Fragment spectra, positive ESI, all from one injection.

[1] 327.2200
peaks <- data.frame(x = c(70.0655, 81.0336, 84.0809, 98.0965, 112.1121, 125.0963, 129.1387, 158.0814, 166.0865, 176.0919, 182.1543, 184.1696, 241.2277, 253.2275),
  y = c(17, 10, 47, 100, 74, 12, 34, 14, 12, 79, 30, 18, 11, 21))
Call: Fragments with one fitting formula: 129.1387 C7H17N2+, 112.1121 C7H14N+, 98.0965 C6H12N+, 84.0809 C5H10N+, 70.0655 C4H8N+. No formula scored well. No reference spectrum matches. Elutes at 7.4 min.

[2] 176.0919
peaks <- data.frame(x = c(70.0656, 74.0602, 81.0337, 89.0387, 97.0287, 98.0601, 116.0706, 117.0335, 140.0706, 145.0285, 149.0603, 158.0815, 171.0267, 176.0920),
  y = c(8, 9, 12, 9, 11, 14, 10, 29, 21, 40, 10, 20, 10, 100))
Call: Losses from the precursor: H2O to 158.0815, 2 H2O to 140.0706, C2H4O2 to 116.0706. Tentative composition C7H14NO4+. Elutes at 7.5 min.
Candidates, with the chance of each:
  Calistegin B2, OC1C2CCC(O)(N2)C(O)C1O as [M+H]+ 0.25
  beta-Homomannojirimycin, OCC1NC(CO)C(O)C(O)C1O as [M+H-H2O]+ 0.05
  Valiolamine, NC1CC(O)(CO)C(O)C(O)C1O as [M+H-H2O]+ 0.04
  2-[(2S,4S,5S)-5-amino-4-hydroxyoxan-2-yl]acetic acid, NC1COC(CC(=O)O)CC1O as [M+H]+ 0.04
  Valienamine, NC1C=C(CO)C(O)C(O)C1O as [M+H]+ 0.04
  something else 0.58

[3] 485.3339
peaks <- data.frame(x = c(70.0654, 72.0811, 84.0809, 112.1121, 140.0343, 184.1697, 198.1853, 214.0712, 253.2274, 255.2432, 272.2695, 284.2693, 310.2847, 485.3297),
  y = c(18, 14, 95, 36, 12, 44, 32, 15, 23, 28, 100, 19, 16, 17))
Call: Tentative composition C24H45N4O6+. The call may need more than this one scan. Elutes at 7.7 min.
Candidates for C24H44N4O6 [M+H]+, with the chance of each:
  CCCCCCCCCCCCCC(=O)NCC(=O)NC(C)C(=O)NC(CCC(N)=O)C(=O)O 0.29
  something else 0.71

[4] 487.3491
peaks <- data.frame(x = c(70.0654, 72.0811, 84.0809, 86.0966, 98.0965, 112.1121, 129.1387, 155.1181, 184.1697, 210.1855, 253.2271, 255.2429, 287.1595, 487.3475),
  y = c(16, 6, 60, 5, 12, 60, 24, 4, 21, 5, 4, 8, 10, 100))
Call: Fragments with one fitting formula: 129.1387 C7H17N2+, 112.1121 C7H14N+, 98.0965 C6H12N+, 84.0809 C5H10N+, 70.0654 C4H8N+. Ranked ion formulas (unconfirmed): C24H47N4O6+ 0.68. The first would be C24H46N4O6 as [M+H]+. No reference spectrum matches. Elutes at 7.7 min.

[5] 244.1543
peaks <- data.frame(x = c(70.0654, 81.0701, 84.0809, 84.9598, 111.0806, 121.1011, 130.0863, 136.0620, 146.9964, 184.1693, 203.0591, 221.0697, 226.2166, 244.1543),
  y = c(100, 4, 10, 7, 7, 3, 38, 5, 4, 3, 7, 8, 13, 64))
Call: Tentative composition C12H22NO4+. Elutes at 7.9 min.

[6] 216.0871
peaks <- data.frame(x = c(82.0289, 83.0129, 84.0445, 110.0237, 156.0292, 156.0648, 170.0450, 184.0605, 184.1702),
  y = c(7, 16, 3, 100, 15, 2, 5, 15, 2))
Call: Losses from the precursor: CH4O to 184.0605. C9H14NO5+; most likely C9H13NO5 as [M+H]+. No structure assigned. Elutes at 8.0 min.

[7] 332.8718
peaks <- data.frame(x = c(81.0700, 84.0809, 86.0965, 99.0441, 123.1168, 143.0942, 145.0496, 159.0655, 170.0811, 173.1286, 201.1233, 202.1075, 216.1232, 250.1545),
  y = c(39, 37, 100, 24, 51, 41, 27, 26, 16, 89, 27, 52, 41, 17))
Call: Fragments with one fitting formula: 123.1168 C9H15+, 99.0441 C5H7O2+, 86.0965 C5H12N+, 84.0809 C5H10N+, 81.0700 C6H9+. No formula scored well. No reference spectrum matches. Elutes at 8.0 min.

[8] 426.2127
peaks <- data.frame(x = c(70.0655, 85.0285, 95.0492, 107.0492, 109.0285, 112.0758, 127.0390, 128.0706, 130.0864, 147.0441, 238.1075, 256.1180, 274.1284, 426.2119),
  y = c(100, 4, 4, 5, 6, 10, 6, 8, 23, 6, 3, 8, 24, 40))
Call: Tentative composition C21H32NO8+. Elutes at 8.1 min.

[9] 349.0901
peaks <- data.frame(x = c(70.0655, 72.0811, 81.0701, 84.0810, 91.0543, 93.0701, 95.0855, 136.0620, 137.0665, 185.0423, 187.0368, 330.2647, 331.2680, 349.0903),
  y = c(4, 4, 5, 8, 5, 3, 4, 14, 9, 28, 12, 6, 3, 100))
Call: Losses from the precursor: C6H10O5 to 187.0368. Fragments with one fitting formula: 136.0620 C5H6N5+, 91.0543 C7H7+, 84.0810 C5H10N+, 81.0701 C6H9+, 70.0655 C4H8N+. No formula scored well. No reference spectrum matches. Elutes at 8.1 min.

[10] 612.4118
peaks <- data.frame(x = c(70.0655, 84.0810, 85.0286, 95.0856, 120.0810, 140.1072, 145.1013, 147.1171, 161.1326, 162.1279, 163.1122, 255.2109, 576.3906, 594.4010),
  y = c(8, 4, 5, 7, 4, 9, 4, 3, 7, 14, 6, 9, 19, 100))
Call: Losses from the precursor: H2O to 594.4010, 2 H2O to 576.3906. Tentative composition C33H58NO9+. Elutes at 8.2 min.

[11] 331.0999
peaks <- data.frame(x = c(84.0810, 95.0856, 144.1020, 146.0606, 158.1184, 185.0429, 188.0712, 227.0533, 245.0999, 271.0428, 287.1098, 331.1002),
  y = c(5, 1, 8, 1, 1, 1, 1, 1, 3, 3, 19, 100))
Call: Losses from the precursor: CO2 to 287.1098, C3H2O3 to 245.0999. Fragments with one fitting formula: 144.1020 C7H14NO2+, 84.0810 C5H10N+. No formula scored well. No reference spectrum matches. Elutes at 8.3 min.

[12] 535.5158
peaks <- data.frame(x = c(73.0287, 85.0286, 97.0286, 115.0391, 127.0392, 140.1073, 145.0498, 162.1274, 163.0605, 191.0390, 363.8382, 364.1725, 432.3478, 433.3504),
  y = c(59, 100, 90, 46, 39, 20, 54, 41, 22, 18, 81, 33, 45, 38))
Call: Fragments with one fitting formula: 145.0498 C6H9O4+, 115.0391 C5H7O3+, 97.0286 C5H5O2+, 85.0286 C4H5O2+, 73.0287 C3H5O2+. No formula scored well. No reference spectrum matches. Elutes at 8.3 min.

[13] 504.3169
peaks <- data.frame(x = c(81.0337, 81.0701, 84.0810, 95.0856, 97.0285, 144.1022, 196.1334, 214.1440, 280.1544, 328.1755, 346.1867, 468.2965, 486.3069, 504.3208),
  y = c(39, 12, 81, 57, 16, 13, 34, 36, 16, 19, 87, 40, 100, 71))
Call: Losses from the precursor: H2O to 486.3069, 2 H2O to 468.2965. Fragments with one fitting formula: 144.1022 C7H14NO2+, 97.0285 C5H5O2+, 95.0856 C7H11+, 84.0810 C5H10N+, 81.0337 C5H5O+. No formula scored well. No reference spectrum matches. Elutes at 8.8 min.

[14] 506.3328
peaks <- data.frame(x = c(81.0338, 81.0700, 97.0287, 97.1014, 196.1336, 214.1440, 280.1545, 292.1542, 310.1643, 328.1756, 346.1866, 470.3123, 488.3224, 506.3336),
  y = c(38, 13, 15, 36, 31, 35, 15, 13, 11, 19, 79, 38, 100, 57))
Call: Losses from the precursor: H2O to 488.3224, 2 H2O to 470.3123. Fragments with one fitting formula: 97.1014 C7H13+, 97.0287 C5H5O2+, 81.0700 C6H9+, 81.0338 C5H5O+. No formula scored well. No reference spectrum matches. Elutes at 8.9 min.

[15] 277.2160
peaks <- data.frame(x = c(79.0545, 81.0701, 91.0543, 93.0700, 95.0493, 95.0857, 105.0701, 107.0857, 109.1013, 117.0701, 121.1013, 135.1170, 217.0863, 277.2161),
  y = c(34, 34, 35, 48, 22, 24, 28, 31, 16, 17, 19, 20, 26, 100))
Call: Fragments with one fitting formula: 107.0857 C8H11+, 93.0700 C7H9+, 91.0543 C7H7+, 81.0701 C6H9+, 79.0545 C6H7+. No formula scored well. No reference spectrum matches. Elutes at 9.0 min.

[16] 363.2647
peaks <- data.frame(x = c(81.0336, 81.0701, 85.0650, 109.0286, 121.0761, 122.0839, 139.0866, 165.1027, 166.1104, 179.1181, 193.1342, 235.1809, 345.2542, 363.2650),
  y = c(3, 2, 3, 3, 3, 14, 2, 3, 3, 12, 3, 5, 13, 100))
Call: Losses from the precursor: H2O to 345.2542. Tentative composition C21H35N2O3+. Elutes at 9.1 min.

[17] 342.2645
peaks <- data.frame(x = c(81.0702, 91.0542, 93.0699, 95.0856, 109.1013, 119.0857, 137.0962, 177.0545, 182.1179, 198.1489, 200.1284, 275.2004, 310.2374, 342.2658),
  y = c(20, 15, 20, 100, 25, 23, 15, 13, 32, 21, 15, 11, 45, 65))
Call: Tentative composition C19H36NO4+. A better scan would help confirm this. Elutes at 9.1 min.

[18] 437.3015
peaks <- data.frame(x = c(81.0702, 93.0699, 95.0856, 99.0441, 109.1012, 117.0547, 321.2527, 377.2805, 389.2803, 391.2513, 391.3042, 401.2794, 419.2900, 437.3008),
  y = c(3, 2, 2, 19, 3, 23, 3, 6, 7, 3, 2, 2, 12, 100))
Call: Losses from the precursor: H2O to 419.2900, 2 H2O to 401.2794, C2H4O2 to 377.2805. C27H42NaO3+; most likely C27H42O3 as [M+Na]+. No structure assigned. This ion alone may not settle the call. Elutes at 9.3 min.

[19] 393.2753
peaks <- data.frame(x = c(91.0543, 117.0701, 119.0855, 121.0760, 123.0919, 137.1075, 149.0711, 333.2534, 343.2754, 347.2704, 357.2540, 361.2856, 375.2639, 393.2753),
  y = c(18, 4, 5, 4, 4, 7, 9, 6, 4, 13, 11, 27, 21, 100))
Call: Losses from the precursor: H2O to 375.2639, 2 H2O to 357.2540, CH2O2 to 347.2704, C2H4O2 to 333.2534. Tentative composition C22H37N2O4+. Elutes at 9.3 min.

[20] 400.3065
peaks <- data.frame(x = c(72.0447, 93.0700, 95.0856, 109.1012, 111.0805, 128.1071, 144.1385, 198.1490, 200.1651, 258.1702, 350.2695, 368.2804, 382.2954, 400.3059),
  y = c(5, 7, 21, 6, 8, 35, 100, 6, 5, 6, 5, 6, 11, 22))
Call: Losses from the precursor: H2O to 382.2954. C22H42NO5+; most likely C22H41NO5 as [M+H]+. No structure assigned. Elutes at 9.3 min.

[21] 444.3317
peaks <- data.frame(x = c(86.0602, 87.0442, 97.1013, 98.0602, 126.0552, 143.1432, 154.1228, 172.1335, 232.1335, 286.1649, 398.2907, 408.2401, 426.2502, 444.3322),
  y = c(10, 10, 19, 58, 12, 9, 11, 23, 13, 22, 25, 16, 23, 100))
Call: Losses from the precursor: C2H6O to 398.2907. Fragments with one fitting formula: 172.1335 C9H18NO2+, 154.1228 C9H16NO+, 126.0552 C6H8NO2+, 98.0602 C5H8NO+, 97.1013 C7H13+. Ranked ion formulas (unconfirmed): C24H46NO6+ 0.33. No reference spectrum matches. Elutes at 9.4 min.

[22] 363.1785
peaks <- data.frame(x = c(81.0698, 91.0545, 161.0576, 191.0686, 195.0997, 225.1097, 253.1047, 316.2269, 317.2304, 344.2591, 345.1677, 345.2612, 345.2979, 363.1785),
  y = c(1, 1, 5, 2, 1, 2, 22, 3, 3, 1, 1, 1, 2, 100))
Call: Fragments with one fitting formula: 81.0698 C6H9+. Ranked ion formulas (unconfirmed): C18H28NaO6+ 0.27. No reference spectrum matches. Elutes at 9.7 min.

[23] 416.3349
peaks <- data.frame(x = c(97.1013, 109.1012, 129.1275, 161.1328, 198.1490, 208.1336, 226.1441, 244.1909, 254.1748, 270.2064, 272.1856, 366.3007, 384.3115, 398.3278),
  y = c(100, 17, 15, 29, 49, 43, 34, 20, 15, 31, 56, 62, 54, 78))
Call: Fragments with one fitting formula: 161.1328 C12H17+, 129.1275 C8H17O+, 109.1012 C8H13+, 97.1013 C7H13+. No formula scored well. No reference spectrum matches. Elutes at 9.7 min.

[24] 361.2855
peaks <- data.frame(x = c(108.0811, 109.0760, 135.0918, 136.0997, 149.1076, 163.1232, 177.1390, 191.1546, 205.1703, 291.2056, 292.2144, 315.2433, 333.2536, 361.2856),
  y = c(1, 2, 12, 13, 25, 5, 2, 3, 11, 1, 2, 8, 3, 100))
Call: Losses from the precursor: C2H4 to 333.2536, C2H6O to 315.2433. C22H37N2O2+; most likely C22H36N2O2 as [M+H]+. No structure assigned. Elutes at 9.8 min.

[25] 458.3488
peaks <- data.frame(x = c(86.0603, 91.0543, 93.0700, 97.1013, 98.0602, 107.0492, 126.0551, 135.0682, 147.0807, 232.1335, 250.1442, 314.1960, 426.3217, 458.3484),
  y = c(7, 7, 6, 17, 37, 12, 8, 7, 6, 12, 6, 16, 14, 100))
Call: Losses from the precursor: CH4O to 426.3217. Fragments with one fitting formula: 126.0551 C6H8NO2+, 107.0492 C7H7O+, 98.0602 C5H8NO+, 97.1013 C7H13+, 86.0603 C4H8NO+. Ranked ion formulas (unconfirmed): C25H48NO6+ 0.60. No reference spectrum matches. Elutes at 9.8 min.

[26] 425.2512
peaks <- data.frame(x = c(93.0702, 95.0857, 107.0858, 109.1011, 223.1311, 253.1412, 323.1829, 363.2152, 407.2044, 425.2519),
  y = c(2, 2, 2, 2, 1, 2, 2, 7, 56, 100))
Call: Tentative composition C21H38NaO7+. Elutes at 10.3 min.

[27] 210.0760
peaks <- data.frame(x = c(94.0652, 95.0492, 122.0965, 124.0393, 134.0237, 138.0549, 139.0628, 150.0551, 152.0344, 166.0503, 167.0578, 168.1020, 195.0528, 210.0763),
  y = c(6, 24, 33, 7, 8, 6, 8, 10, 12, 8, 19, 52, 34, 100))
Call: Losses from the precursor: C2H4O2 to 150.0551. C10H12NO4+; most likely C10H11NO4 as [M+H]+. No structure assigned. Elutes at 10.5 min.

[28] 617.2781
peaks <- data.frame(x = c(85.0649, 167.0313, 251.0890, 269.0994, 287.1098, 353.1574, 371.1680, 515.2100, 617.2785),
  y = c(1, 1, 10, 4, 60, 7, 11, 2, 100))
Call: Tentatively CC(C)CC(=O)OC1C(CO)OC(OC2(CO)OC(CO)C(O)C2O)C(OC(=O)CC(C)C)C1OC(=O)CC(C)C or a related isomer (C27H46O14, [M+Na]+). Class: Saccharolipids. Elutes at 10.5 min.

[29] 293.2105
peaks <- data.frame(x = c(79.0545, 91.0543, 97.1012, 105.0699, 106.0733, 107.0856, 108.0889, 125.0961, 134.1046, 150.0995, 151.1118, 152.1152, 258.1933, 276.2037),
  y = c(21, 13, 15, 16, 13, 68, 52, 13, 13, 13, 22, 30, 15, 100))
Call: Composition C18H29O3+; not identified further. A better scan would help confirm this. Much of the strong signal is not assigned to this ion. Elutes at 10.8 min.

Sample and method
Sample origin: Solanum lycopersicum
MS platform: Q Exactive
Study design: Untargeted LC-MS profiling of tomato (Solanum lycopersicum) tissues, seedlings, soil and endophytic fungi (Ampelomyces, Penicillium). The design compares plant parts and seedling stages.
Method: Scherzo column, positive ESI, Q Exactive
Extract: methanol-water (1:1)
Material: Seedling
Time: 1 days post planting
Project: Tomato Endophyte Positive Mode
